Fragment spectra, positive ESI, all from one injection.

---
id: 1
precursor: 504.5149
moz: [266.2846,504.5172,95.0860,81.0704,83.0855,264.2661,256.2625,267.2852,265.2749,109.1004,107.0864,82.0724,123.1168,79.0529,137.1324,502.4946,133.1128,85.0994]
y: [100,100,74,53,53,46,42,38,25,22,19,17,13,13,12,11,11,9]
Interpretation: Low-mass fragments fit 109.1004 C8H13+, 83.0855 C6H11+. No confident formula. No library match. Eluted at 400 s.

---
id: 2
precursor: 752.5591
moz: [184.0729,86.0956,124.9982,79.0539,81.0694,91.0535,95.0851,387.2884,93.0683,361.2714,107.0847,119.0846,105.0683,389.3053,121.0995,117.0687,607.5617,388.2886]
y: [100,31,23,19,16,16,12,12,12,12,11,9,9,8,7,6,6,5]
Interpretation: Composition C43H79NO7P+; not identified further. Likely class: Glycerophospholipids. A better scan would help confirm this. Confidence 0.90. Eluted at 393 s.
Annotated peaks: 79.0539 C6H7+ | 81.0694 C6H9+ | 86.0956 C5H12N+ | 91.0535 C7H7+ | 93.0683 C7H9+ | 95.0851 C7H11+ | 105.0683 C8H9+ | 107.0847 C8H11+ | 117.0687 C9H9+ | 119.0846 C9H11+ | 121.0995 C9H13+ | 361.2714 C23H37O3+ | 387.2884 C25H39O3+ | 607.5617 C39H75O4+

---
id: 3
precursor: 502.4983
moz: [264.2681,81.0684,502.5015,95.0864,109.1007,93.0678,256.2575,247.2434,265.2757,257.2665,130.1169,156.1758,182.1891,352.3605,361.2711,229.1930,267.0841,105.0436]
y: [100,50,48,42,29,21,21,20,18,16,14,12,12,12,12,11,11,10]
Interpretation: Ion formula probably C34H64NO+. Eluted at 392 s.

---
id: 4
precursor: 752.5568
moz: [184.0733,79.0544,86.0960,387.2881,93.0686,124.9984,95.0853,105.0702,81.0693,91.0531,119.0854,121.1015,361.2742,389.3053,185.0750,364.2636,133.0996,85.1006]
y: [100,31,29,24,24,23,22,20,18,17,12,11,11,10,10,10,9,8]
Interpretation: Ion formula probably C43H79NO7P+. Likely class: Glycerophospholipids. A better scan would help confirm this. Confidence 0.86. Eluted at 400 s.
Annotated peaks: 79.0544 C6H7+ | 81.0693 C6H9+ | 85.1006 C6H13+ | 86.0960 C5H12N+ | 91.0531 C7H7+ | 93.0686 C7H9+ | 95.0853 C7H11+ | 119.0854 C9H11+ | 133.0996 C10H13+ | 361.2742 C26H35N+• | 387.2881 C25H39O3+ | 389.3053 C28H39N+•

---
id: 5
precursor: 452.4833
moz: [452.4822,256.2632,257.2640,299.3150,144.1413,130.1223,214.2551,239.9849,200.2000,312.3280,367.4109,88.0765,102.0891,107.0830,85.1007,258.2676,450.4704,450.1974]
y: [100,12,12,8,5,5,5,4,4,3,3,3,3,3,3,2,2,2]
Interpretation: Ion formula probably C30H62NO+. Eluted at 399 s.

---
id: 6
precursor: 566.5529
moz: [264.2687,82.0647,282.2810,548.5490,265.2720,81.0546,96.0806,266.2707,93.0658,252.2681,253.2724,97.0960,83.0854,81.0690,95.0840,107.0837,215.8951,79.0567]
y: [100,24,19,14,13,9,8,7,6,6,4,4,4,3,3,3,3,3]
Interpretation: Ion formula probably C36H72NO3+. A better scan would help confirm this. Eluted at 387 s.

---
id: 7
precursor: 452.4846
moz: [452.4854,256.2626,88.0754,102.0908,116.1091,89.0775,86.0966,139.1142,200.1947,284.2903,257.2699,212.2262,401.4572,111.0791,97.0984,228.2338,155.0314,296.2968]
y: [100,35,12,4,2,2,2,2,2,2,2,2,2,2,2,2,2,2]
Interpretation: Low-mass fragments fit 102.0908 C5H12NO+, 88.0754 C4H10NO+, 86.0966 C5H12N+. No confident formula. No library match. Eluted at 397 s.

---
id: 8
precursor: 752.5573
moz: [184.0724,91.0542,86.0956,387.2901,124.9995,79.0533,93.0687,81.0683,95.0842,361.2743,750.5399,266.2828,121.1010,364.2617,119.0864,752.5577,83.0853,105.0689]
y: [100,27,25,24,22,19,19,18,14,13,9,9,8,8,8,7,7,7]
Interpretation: Ion formula probably C43H79NO7P+. Likely class: Glycerophospholipids. A better scan would help confirm this. Confidence 0.85. Eluted at 399 s.
Annotated peaks: 79.0533 C6H7+ | 83.0853 C6H11+ | 86.0956 C5H12N+ | 91.0542 C7H7+ | 93.0687 C7H9+ | 95.0842 C7H11+ | 105.0689 C8H9+ | 121.1010 C9H13+ | 266.2828 C18H36N+ | 361.2743 C26H35N+• | 364.2617 C25H34NO+ | 387.2901 C28H37N+• | 752.5577 C43H79NO7P+ precursor

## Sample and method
Species: Mus musculus
MS platform: maXis
Study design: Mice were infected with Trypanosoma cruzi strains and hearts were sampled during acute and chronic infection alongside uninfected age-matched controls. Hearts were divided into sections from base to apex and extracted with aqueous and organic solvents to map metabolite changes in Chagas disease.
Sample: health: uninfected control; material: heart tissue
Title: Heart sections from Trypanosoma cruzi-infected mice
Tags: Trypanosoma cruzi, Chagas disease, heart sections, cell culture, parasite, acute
